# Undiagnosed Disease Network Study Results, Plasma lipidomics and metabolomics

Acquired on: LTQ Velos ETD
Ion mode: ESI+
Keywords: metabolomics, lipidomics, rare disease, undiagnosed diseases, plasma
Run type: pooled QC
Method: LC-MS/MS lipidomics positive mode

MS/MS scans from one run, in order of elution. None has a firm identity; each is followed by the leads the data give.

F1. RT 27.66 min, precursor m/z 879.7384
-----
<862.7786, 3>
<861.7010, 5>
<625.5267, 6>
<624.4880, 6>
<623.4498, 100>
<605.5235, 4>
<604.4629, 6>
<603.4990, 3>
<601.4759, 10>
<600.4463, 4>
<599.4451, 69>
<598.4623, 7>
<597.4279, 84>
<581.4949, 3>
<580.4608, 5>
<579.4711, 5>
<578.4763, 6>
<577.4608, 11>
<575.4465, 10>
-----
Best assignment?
Ion formula probably C55H100NaO6+. This scan alone may not settle the call. Some main peaks are unassigned, so the spectrum may be mixed.

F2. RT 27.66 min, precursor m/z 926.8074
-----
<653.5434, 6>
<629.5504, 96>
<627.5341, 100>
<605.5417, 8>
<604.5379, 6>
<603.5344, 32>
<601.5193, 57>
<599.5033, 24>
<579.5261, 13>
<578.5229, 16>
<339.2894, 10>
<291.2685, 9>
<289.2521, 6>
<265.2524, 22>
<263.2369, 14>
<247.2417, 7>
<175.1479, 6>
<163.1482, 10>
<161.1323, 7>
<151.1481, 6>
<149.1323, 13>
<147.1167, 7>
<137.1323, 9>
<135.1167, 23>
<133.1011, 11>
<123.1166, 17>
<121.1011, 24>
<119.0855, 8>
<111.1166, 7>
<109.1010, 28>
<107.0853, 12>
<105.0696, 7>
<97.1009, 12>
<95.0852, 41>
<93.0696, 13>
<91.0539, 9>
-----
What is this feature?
Ion formula probably C59H106NO6+.

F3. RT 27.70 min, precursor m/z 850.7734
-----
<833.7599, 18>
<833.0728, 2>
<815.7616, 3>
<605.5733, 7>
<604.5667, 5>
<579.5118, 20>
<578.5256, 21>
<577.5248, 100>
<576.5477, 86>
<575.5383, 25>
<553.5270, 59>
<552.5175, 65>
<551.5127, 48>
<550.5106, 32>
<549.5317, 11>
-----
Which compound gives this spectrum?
Ion formula probably C53H102NO6+. What was isolated is the M+2 isotope of that ion.

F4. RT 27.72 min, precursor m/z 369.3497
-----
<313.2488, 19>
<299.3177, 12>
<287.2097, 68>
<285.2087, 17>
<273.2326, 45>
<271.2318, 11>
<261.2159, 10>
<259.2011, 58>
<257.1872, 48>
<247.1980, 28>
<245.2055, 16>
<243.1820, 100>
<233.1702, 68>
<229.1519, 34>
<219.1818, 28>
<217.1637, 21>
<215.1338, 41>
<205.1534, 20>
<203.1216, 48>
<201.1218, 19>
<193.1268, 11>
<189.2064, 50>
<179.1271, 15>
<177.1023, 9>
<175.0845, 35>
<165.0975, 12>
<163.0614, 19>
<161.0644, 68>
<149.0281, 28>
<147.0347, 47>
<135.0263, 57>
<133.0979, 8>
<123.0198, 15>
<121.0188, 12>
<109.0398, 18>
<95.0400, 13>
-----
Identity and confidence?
Ion formula C27H45+; adduct and structure open. This scan alone may not settle the call. Some main peaks are unassigned, so the spectrum may be mixed.

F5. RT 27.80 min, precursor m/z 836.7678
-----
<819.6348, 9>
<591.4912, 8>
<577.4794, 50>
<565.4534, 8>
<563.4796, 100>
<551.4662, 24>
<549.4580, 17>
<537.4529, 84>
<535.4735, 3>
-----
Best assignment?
Ion formula probably C52H102NO6+. Some main peaks are unassigned, so the spectrum may be mixed.

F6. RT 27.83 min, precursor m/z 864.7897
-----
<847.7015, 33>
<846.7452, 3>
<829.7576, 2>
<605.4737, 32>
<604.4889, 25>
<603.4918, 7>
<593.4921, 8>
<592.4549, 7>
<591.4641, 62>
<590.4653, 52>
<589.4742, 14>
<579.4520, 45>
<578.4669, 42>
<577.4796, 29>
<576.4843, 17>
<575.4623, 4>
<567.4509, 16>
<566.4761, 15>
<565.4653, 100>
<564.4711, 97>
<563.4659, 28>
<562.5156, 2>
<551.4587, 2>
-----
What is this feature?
Ion formula probably C54H104NO6+. What was isolated is the M+2 isotope of that ion.

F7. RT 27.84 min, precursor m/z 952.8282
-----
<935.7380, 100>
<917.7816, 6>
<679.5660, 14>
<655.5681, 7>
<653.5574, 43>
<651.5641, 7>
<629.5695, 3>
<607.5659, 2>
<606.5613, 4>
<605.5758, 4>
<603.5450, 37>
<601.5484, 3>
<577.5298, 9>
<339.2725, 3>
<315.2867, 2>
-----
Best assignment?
Ion formula C61H110NO6+; adduct and structure open. Some main peaks are unassigned, so the spectrum may be mixed.

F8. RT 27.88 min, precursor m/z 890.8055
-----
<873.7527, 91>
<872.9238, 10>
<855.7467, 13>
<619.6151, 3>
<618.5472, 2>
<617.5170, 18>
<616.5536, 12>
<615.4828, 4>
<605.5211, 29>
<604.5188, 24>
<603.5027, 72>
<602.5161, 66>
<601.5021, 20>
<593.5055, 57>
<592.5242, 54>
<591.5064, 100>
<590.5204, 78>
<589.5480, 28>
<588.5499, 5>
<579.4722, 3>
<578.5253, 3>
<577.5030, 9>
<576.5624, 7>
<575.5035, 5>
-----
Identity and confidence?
Ion formula C56H106NO6+; adduct and structure open. What was isolated is the M+2 isotope of that ion.

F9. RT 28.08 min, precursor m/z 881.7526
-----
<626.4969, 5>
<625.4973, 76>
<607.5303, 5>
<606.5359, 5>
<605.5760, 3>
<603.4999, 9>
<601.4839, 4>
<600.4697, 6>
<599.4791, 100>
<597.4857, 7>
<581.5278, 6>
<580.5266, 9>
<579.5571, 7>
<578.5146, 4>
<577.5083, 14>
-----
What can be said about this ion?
Ion formula probably C55H102NaO6+. This scan alone may not settle the call. Some main peaks are unassigned, so the spectrum may be mixed.

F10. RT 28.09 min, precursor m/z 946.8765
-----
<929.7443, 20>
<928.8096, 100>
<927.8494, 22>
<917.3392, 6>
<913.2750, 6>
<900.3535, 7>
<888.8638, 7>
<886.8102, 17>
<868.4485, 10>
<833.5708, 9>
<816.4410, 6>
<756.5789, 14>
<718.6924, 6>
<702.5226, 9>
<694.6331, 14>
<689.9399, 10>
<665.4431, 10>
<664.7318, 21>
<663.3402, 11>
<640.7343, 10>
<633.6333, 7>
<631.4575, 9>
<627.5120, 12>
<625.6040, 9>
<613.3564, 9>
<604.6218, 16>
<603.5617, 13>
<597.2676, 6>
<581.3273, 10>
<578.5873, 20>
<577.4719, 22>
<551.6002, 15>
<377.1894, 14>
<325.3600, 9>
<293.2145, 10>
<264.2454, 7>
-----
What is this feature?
Ion formula probably C60H116NO6+.

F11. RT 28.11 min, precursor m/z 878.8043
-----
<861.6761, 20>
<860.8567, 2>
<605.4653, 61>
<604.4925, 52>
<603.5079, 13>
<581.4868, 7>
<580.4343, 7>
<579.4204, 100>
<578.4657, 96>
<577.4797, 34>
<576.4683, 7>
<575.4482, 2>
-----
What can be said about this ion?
Ion formula probably C55H106NO6+. What was isolated is the M+2 isotope of that ion.

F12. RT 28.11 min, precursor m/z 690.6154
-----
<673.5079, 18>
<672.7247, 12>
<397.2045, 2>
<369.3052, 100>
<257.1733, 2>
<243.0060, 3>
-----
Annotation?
Ion formula probably C47H80NO2+. This scan alone may not settle the call.

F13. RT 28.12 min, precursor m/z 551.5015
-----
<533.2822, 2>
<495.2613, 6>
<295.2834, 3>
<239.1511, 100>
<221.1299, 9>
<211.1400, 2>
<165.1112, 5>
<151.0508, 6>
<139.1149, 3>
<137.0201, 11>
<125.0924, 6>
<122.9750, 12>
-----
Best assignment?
Ion formula C35H67O4+; adduct and structure open. This scan alone may not settle the call. Some main peaks are unassigned, so the spectrum may be mixed.

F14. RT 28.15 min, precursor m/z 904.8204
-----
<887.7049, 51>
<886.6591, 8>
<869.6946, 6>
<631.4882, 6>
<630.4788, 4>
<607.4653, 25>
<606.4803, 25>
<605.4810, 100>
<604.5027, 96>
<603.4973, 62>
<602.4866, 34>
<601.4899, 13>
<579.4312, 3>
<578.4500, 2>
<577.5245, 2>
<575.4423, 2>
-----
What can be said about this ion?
Ion formula probably C57H108NO6+. What was isolated is the M+2 isotope of that ion.

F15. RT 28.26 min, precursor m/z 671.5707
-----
<671.5737, 77> "C45H76NaO2+ (precursor)"
<369.3516, 18> "C27H45+"
<304.2329, 4>
<303.2292, 100> "C18H32NaO2+"
<243.2108, 2>
<175.1480, 3>
<161.1323, 7> "C12H17+"
<149.1325, 3>
<147.1168, 7> "C11H15+"
<135.1167, 4> "C10H15+"
<109.1010, 3>
<95.0853, 3>
-----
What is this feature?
A weak lead: CE 18:2, C45H76O2, [M+Na]+.
